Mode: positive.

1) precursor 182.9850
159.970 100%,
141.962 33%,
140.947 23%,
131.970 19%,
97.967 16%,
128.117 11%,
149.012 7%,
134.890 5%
Reads as inorganic or metal-containing ion. Confidence 0.80. RT 304 s.

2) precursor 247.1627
124.086 100% C6H10N3+ loss of C6H9N3,
179.115 28%,
174.133 22%,
206.132 22%,
187.037 18%,
165.160 16%,
168.976 14%,
121.086 13%,
162.888 11%,
244.099 6%
Best ion formula, uncertain: C12H19N6+. A better scan would help confirm this. Confidence 0.77. RT 486 s.

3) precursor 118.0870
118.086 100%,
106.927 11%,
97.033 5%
Best ion formula, uncertain: C5H12NO2+. May be an in-source fragment. RT 82 s.

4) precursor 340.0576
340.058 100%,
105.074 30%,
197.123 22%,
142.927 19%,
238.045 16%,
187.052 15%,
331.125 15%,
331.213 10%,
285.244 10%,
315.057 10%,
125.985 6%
Candidate ion formulas, none certain: C16H19ClNOS2+ (score 0.18, explains 55%). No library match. RT 66 s.

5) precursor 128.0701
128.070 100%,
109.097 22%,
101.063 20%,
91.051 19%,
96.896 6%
Best ion formula, uncertain: C6H10NO2+. RT 165 s.

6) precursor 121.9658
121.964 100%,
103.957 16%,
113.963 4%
Reads as inorganic or metal-containing ion. Confidence 0.80. RT 454 s.

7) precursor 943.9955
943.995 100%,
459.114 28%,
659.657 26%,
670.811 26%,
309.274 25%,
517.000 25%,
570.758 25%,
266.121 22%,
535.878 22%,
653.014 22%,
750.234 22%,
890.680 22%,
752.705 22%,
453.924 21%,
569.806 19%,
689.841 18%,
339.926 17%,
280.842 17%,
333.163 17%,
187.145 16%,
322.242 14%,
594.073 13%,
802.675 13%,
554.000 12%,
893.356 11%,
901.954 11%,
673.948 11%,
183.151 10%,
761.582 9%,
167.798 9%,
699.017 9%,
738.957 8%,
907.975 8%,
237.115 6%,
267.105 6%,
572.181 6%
Mass differences fit 2 H2O to 907.975, C3H6 to 901.954. No confident formula. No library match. RT 226 s.

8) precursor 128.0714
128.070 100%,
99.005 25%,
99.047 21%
Best ion formula, uncertain: C6H10NO2+. May be an in-source fragment. RT 81 s.

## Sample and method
MS platform: maXis
Run type: blank
Data set: Staphylococcus healthy skin isolates
MassIVE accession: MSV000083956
